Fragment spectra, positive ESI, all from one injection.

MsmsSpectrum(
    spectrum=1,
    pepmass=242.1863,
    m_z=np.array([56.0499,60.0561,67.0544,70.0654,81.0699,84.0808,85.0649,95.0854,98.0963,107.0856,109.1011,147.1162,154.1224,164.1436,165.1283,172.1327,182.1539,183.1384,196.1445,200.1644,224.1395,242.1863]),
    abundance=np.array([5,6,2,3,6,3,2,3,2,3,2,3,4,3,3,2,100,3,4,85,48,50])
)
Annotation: Composition C12H24N3O2+; not identified further. Likely class: Carboxylic acids and derivatives. This scan alone may not settle the call. Estimated probability 0.90. RT 154 s.
Annotated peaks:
56.0499: C3H6N+
81.0699: C6H9+
182.1539: C11H20NO+ (CH4N2O lost)
196.1445: C10H18N3O+ (C2H6O lost)
200.1644: C11H22NO2+ (CH2N2 lost)
242.1863: precursor
Candidates, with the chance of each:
isoleucyl-lysine, CCC(C)C(N)C(=O)NC(CCCCN)C(=O)O as [M+H-H2O]+, p=0.08
3-(4-aminobutyl)-6-(2-methylpropyl)piperazine-2,5-dione, CC(C)CC1NC(=O)C(CCCCN)NC1=O as [M+H]+, p=0.06
not listed, p=0.86

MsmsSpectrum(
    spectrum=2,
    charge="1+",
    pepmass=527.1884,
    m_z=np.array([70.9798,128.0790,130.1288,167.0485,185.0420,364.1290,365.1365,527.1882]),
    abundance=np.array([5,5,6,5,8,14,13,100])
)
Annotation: Best ion formula, uncertain: C26H32NaO10+. Estimated probability 0.86. RT 171 s.
Annotated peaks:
167.0485: C12H7O+
185.0420: C6H10NaO5+
364.1290: C20H21NaO5+•
365.1365: C20H22NaO5+
527.1882: precursor

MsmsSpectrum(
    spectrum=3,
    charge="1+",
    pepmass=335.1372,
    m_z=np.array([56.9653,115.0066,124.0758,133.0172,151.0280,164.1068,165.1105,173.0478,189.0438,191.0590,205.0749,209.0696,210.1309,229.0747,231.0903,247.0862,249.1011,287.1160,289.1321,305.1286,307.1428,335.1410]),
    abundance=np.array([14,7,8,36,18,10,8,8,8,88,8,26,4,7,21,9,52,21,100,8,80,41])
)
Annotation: Likely metal adduct ion. Estimated probability 0.82. RT 177 s.

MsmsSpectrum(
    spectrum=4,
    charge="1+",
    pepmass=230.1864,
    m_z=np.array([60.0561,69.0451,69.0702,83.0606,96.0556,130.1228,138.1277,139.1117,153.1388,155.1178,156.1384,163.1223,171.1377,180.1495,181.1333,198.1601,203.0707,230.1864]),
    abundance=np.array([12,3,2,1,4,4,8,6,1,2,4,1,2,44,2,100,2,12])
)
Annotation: C11H24N3O2+; most likely C11H23N3O2 as [M+H]+. No structure assigned. Estimated probability 0.86. RT 181 s.
Annotated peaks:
138.1277: C9H16N+ (C2H8N2O2 lost)
139.1117: C9H15O+ (C2H9N3O lost)
180.1495: C10H18N3+ (CH6O2 lost)
198.1601: C10H20N3O+ (CH4O lost)
230.1864: precursor

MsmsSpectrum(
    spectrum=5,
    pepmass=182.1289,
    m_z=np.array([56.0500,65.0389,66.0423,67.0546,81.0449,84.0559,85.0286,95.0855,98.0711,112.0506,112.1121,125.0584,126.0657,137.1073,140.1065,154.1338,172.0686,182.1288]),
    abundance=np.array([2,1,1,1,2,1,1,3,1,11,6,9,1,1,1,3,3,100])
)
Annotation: C9H16N3O+; most likely C9H15N3O as [M+H]+. No structure assigned. Estimated probability 0.83. RT 185 s.
Annotated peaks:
56.0500: C3H6N+
65.0389: C5H5+
67.0546: C5H7+
81.0449: C4H5N2+
84.0559: C3H6N3+ (C6H10O lost)
95.0855: C7H11+ (C2H5N3O lost)
98.0711: C4H8N3+ (C5H8O lost)
112.0506: C4H6N3O+ (C5H10 lost)
112.1121: C7H14N+ (C2H2N2O lost)
125.0584: C5H7N3O+•
126.0657: C5H8N3O+ (C4H8 lost)
137.1073: C8H13N2+ (CH3NO lost)
140.1065: C8H14NO+ (CH2N2 lost)
154.1338: C8H16N3+ (CO lost)
182.1288: precursor
Candidates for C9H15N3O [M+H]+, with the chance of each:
CCCCCC=C1N=C(N)NC1=O (in silico), p=0.12
not listed, p=0.88

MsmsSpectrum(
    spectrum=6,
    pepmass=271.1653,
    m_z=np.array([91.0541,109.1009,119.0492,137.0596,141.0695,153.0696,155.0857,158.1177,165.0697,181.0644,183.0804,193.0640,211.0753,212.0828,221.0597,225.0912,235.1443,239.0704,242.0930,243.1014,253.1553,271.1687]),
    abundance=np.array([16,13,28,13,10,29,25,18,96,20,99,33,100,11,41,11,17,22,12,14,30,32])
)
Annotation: Best ion formula, uncertain: C13H23N2O4+. This spectrum alone may not be enough to confirm it. Much of the strong signal is not assigned to this ion. RT 186 s.

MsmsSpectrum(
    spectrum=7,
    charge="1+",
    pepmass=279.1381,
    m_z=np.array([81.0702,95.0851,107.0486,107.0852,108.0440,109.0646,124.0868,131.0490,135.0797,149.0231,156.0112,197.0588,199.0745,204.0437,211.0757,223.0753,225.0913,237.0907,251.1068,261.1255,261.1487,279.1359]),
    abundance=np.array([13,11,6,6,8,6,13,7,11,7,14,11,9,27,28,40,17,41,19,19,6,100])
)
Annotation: Losses from the precursor: C2H4 to 251.1068, C3H6 to 237.0907, C4H8 to 223.0753, C5H8 to 211.0757. Candidate ion formulas, none certain: C19H19O2+ 0.94. Under C19H19O2+: assigned ions: 251.1068 C17H15O2+, 237.0907 C16H13O2+, 225.0913 C15H13O2+, 223.0753 C15H11O2+, 211.0757 C14H11O2+, 199.0745 C13H11O2+, 197.0588 C13H9O2+, 135.0797 C9H11O+, 131.0490 C9H7O+, 109.0646 C7H9O+, 107.0852 C8H11+, 107.0486 C7H7O+, 95.0851 C7H11+, 81.0702 C6H9+. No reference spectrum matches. RT 187 s.

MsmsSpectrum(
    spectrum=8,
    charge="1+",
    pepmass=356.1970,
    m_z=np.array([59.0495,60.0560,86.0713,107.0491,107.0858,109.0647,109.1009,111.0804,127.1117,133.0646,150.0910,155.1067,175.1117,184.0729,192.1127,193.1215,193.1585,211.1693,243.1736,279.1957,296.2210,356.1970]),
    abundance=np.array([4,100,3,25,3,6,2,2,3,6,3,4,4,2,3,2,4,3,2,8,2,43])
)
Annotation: Candidate ion formulas, none certain: C20H26N3O3+ 0.71. Top candidate: [M+H]+ of C20H25N3O3. Under C20H26N3O3+: assigned ions: 175.1117 C12H15O+, 155.1067 C9H15O2+, 133.0646 C9H9O+, 109.0647 C7H9O+, 107.0491 C7H7O+, 59.0495 C3H7O+. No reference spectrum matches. RT 202 s.

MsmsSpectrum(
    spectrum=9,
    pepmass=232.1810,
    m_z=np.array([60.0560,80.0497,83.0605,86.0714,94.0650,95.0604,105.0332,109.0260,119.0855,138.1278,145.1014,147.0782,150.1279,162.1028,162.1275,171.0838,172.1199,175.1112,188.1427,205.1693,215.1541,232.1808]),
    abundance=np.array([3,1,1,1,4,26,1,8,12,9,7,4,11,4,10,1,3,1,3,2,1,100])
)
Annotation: Best ion formula, uncertain: C14H22N3+. Estimated probability 0.51. RT 211 s.
Annotated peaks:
80.0497: C5H6N+
94.0650: C6H8N+
95.0604: C5H7N2+
119.0855: C9H11+
138.1278: C9H16N+ (C5H6N2 lost)
145.1014: C11H13+ (C3H9N3 lost)
147.0782: C8H9N3+•
150.1279: C10H16N+ (C4H6N2 lost)
162.1028: C9H12N3+ (C5H10 lost)
162.1275: C11H16N+ (C3H6N2 lost)
188.1427: C13H18N+ (CH4N2 lost)
205.1693: C13H21N2+ (HCN lost)
215.1541: C14H19N2+ (NH3 lost)
232.1808: precursor

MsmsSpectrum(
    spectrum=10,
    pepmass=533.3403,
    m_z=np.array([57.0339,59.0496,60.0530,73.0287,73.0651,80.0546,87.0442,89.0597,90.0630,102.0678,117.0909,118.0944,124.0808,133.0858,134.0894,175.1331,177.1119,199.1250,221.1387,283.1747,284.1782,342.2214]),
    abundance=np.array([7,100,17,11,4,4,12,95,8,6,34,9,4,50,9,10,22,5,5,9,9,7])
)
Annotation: Low-mass fragments fit 133.0858 C6H13O3+, 117.0909 C6H13O2+, 89.0597 C4H9O2+, 87.0442 C4H7O2+, 73.0287 C3H5O2+, 59.0496 C3H7O+, 57.0339 C3H5O+. Formula: undetermined. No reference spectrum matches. RT 217 s.

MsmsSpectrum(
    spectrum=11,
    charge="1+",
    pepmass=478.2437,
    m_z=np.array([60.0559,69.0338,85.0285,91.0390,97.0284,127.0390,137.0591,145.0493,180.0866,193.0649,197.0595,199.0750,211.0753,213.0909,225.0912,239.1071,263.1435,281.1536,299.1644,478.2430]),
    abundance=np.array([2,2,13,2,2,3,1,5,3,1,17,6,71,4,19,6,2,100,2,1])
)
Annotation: Candidate ion formulas, none certain: C25H36NO8+ 0.90. Under C25H36NO8+: fragment formulas: 281.1536 C19H21O2+, 239.1071 C16H15O2+, 225.0912 C15H13O2+, 211.0753 C14H11O2+, 199.0750 C13H11O2+, 197.0595 C13H9O2+, 145.0493 C6H9O4+, 85.0285 C4H5O2+. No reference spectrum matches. RT 218 s.

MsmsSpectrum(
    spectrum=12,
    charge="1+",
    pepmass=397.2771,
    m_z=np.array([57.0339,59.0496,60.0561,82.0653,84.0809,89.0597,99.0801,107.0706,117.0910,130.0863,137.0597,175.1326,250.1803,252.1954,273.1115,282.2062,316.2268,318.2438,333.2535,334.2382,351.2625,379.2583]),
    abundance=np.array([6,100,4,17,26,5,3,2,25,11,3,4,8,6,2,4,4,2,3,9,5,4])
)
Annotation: Low-mass fragments fit 130.0863 C6H12NO2+, 117.0910 C6H13O2+, 89.0597 C4H9O2+, 84.0809 C5H10N+, 82.0653 C5H8N+, 59.0496 C3H7O+, 57.0339 C3H5O+. Formula: undetermined. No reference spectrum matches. RT 218 s.

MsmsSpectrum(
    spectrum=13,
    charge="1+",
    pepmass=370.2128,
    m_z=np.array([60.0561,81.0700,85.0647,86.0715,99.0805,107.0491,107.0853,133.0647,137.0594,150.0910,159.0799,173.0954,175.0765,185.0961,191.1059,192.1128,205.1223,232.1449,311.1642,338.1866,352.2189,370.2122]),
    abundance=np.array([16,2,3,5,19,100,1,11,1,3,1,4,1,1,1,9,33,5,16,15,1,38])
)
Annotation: Best ion formula, uncertain: C21H28N3O3+. Estimated probability 0.81. RT 224 s.
Annotated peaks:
86.0715: C3H8N3+
99.0805: C6H11O+
107.0491: C7H7O+
133.0647: C9H9O+
173.0954: C12H13O+
192.1128: C10H14N3O+
205.1223: C13H17O2+
232.1449: C13H18N3O+
311.1642: C20H23O3+ (CH5N3 lost)
338.1866: C20H24N3O2+ (CH4O lost)
370.2122: precursor

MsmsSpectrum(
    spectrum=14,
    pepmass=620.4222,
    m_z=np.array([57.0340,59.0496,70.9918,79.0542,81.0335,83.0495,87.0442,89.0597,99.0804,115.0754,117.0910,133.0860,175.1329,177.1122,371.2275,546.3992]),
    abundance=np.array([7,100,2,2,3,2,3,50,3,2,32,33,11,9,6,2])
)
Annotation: Best ion formula, uncertain: C28H62NO13+. This spectrum alone may not be enough to confirm it. Estimated probability 0.60. RT 225 s.
Annotated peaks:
57.0340: C3H5O+
59.0496: C3H7O+
89.0597: C4H9O2+
117.0910: C6H13O2+
133.0860: C6H13O3+
175.1329: C9H19O3+
177.1122: C8H17O4+
371.2275: C16H35O9+

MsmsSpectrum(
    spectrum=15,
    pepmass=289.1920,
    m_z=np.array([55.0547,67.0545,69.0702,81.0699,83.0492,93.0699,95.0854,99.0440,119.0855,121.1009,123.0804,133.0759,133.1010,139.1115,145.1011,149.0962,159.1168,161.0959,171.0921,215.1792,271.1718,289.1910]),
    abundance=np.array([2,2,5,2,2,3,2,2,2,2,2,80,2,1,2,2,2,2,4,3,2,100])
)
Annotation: Low-mass fragments fit 133.0759 C8H9N2+, 69.0702 C5H9+. Candidate ion formulas, none certain: C17H25N2O2+ 0.12. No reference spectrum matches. RT 237 s.

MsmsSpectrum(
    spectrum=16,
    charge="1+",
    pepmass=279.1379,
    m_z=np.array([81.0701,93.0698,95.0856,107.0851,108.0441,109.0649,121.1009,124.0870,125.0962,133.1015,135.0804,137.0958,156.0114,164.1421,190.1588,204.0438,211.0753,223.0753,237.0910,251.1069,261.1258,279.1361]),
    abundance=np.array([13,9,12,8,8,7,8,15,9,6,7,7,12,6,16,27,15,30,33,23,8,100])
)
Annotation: Losses from the precursor: C2H4 to 251.1069, C3H6 to 237.0910, C4H8 to 223.0753, C5H8 to 211.0753. Low-mass fragments fit 135.0804 C9H11O+, 133.1015 C10H13+, 125.0962 C8H13O+, 124.0870 C6H10N3+, 121.1009 C9H13+, 109.0649 C7H9O+, 107.0851 C8H11+, 95.0856 C7H11+, 93.0698 C7H9+, 81.0701 C6H9+. Formula: undetermined. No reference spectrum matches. RT 241 s.

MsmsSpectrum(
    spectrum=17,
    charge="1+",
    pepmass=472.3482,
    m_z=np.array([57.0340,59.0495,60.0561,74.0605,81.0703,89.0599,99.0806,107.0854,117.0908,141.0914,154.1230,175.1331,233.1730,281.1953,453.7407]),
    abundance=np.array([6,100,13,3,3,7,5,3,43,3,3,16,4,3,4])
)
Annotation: Low-mass fragments fit 117.0908 C6H13O2+, 89.0599 C4H9O2+, 59.0495 C3H7O+, 57.0340 C3H5O+. Formula: undetermined. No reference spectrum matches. RT 241 s.

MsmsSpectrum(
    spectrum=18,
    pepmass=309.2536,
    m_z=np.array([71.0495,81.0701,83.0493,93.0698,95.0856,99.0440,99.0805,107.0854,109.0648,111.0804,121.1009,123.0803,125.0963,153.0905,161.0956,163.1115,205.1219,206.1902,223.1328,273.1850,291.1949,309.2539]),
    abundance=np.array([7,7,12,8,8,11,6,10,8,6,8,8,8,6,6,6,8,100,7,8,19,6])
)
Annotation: Best ion formula, uncertain: C18H33N2O2+. Estimated probability 0.52. RT 243 s.
Annotated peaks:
71.0495: C4H7O+
81.0701: C6H9+
83.0493: C5H7O+
93.0698: C7H9+
95.0856: C7H11+
99.0440: C5H7O2+
99.0805: C6H11O+
107.0854: C8H11+
109.0648: C7H9O+
111.0804: C7H11O+
121.1009: C9H13+
123.0803: C8H11O+
125.0963: C8H13O+
153.0905: C9H13O2+
161.0956: C11H13O+
163.1115: C11H15O+
206.1902: C14H24N+
309.2539: precursor

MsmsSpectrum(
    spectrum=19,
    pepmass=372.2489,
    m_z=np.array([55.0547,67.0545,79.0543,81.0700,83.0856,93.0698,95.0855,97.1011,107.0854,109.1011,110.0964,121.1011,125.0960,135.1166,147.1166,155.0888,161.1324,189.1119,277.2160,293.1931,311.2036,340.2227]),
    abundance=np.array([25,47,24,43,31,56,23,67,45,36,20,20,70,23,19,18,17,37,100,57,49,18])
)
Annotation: Losses from the precursor: CH4O to 340.2227. Low-mass fragments fit 161.1324 C12H17+, 147.1166 C11H15+, 135.1166 C10H15+, 125.0960 C8H13O+, 121.1011 C9H13+, 110.0964 C7H12N+, 109.1011 C8H13+, 107.0854 C8H11+, 97.1011 C7H13+, 95.0855 C7H11+, 93.0698 C7H9+, 83.0856 C6H11+, 81.0700 C6H9+, 79.0543 C6H7+, 67.0545 C5H7+, 55.0547 C4H7+. Candidate ion formulas, none certain: C18H34N3O5+ 0.15. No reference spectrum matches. RT 243 s.

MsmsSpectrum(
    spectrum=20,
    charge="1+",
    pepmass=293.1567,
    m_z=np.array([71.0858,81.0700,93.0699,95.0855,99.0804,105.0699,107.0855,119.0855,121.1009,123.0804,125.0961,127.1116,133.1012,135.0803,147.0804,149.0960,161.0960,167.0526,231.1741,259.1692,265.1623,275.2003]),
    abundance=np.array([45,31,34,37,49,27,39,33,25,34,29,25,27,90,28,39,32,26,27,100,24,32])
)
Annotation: Best ion formula, uncertain: C17H25O2S+. This ion alone may not settle the call. Estimated probability 0.80. RT 245 s.
Annotated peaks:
71.0858: C5H11+
81.0700: C6H9+
93.0699: C7H9+
95.0855: C7H11+
99.0804: C6H11O+
105.0699: C8H9+
107.0855: C8H11+
119.0855: C9H11+
121.1009: C9H13+
123.0804: C8H11O+
125.0961: C8H13O+
127.1116: C8H15O+
133.1012: C10H13+
135.0803: C9H11O+
147.0804: C10H11O+
149.0960: C10H13O+
161.0960: C11H13O+
167.0526: C9H11OS+
231.1741: C16H23O+ (CH2OS lost)
259.1692: C17H23O2+ (H2S lost)
265.1623: C16H25OS+ (CO lost)

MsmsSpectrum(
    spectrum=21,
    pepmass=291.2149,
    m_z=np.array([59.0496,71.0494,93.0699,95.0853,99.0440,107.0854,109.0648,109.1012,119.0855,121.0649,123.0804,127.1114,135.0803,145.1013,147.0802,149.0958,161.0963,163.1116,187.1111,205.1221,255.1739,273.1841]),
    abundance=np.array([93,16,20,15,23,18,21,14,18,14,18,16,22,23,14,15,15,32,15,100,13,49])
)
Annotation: Low-mass fragments fit 145.1013 C11H13+, 127.1114 C8H15O+, 119.0855 C9H11+, 109.1012 C8H13+, 107.0854 C8H11+, 95.0853 C7H11+, 93.0699 C7H9+, 71.0494 C4H7O+, 59.0496 C3H7O+. Formula: undetermined. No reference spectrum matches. RT 255 s.

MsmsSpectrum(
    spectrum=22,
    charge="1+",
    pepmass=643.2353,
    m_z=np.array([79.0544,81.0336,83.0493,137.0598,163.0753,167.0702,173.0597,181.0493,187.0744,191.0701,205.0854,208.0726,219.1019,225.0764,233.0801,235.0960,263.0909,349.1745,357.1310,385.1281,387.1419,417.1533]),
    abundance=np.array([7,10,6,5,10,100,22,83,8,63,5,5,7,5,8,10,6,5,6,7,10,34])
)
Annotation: C33H39O13+; most likely C33H38O13 as [M+H]+. No structure assigned. Likely class: Furanoid lignans. Estimated probability 0.87. RT 257 s.
Annotated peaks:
79.0544: C6H7+
81.0336: C5H5O+
83.0493: C5H7O+
137.0598: C8H9O2+
163.0753: C10H11O2+
167.0702: C9H11O3+
173.0597: C11H9O2+
181.0493: C9H9O4+
187.0744: C12H11O2+
191.0701: C11H11O3+
205.0854: C12H13O3+
219.1019: C13H15O3+
225.0764: C11H13O5+
233.0801: C13H13O4+
235.0960: C13H15O4+
263.0909: C14H15O5+
385.1281: C21H21O7+
417.1533: C22H25O8+

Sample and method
Source given for the study: environmental samples
Mass spectrometer: Q Exactive
Preparation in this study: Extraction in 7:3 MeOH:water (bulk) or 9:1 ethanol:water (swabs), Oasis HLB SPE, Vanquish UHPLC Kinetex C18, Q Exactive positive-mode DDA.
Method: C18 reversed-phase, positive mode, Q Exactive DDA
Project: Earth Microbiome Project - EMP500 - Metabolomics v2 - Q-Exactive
